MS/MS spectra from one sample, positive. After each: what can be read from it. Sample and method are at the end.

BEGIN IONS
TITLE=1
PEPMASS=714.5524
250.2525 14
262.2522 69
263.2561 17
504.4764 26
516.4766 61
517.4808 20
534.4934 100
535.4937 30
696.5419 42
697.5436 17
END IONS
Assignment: The ion is C40H76NO9+. Class: Sphingolipids. Estimated probability 1.00. tR 8.1 min.
Annotated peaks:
696.5419 C40H74NO8+ (H2O lost)
516.4766 C34H62NO2+
504.4764 C33H62NO2+
262.2522 C18H32N+
250.2525 C17H32N+

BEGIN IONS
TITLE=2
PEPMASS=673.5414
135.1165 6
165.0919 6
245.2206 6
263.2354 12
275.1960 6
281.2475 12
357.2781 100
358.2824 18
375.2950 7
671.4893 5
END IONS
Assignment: Tentative composition C42H73O6+. Estimated probability 0.83. tR 8.1 min.
Annotated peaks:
357.2781 C24H37O2+
281.2475 C18H33O2+
263.2354 C18H31O+
135.1165 C10H15+

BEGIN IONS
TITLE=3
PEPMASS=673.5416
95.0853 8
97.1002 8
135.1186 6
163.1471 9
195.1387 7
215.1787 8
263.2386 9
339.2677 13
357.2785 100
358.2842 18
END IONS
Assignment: [M+H]+ of C42H72O6; probably CCCCCCCCC=CCCCCCCCC(=O)OC1CCC2(C)C(C1)CC(O)C1C2CC(O)C2(C)C(C(C)CCC(=O)O)CCC12 or a near isomer. Class: Steroids and steroid derivatives. Estimated probability 0.74. tR 8.1 min.
Annotated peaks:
357.2785 C24H37O2+
339.2677 C24H35O+
215.1787 C16H23+
195.1387 C12H19O2+
163.1471 C12H19+
97.1002 C7H13+
95.0853 C7H11+

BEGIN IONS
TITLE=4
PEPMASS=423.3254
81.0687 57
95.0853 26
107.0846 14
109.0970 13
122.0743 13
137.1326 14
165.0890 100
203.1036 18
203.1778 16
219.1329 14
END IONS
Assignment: The ion is C29H43O2+. Some main peaks are unassigned, so the spectrum may be mixed. tR 8.2 min.

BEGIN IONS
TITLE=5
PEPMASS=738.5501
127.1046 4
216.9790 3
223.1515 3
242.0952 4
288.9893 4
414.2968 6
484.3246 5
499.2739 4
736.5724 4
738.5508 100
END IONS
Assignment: The ion is C40H77NNaO9+. Another ion of the same compound would help confirm this. tR 8.2 min.

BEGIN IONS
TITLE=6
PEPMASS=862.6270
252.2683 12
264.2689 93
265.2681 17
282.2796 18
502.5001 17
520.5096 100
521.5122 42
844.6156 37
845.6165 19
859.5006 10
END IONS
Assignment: Tentatively the lipid Hex2Cer 34:1;O2 (C46H87NO13, [M+H]+). Estimated probability 0.60. tR 8.2 min.
Annotated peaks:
845.6165 C46H87NO12+•
844.6156 C46H86NO12+ (H2O lost)
520.5096 C34H66NO2+
502.5001 C34H64NO+
282.2796 C18H36NO+
264.2689 C18H34N+
252.2683 C17H34N+

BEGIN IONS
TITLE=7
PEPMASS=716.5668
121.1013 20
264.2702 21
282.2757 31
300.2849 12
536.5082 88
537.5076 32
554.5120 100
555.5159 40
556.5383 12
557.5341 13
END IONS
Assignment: Ion C40H78NO9+, likely [M+H]+ of C40H77NO9; structure open. tR 8.2 min.

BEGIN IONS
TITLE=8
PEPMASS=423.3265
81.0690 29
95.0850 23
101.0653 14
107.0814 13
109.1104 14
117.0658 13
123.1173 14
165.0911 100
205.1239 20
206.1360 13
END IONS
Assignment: Tentative composition C29H43O2+. Class: Prenol lipids. Estimated probability 0.84. tR 8.2 min.
Chance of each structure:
25% Vatiquinone, CC(C)=CCCC(C)=CCCC(C)=CCCC(C)(O)CCC1=C(C)C(=O)C(C)=C(C)C1=O as [M+H-H2O]+
8% CC(C)=CCCC(C)=CC=CC(C)=CCCC1(C)CCc2c(C)c(O)c(C)c(C)c2O1 as [M+H]+
3% 13'-hydroxy-alpha-tocotrienol, CC(=CCCC(C)=CCCC(C)=CCCC1(C)CCc2c(C)c(O)c(C)c(C)c2O1)CO as [M+H-H2O]+
64% not listed
Annotated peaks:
165.0911 C10H13O2+
123.1173 C9H15+
95.0850 C7H11+
81.0690 C6H9+

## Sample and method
Species: Homo sapiens
MS platform: maXis
Sample metadata: clinical group: healthy; material: feces; method: reverse phase C18, ESI positive, maXis II; extract: methanol-water (1:1)
Dataset: twin study
Keywords: fecal, NAFLD, twins
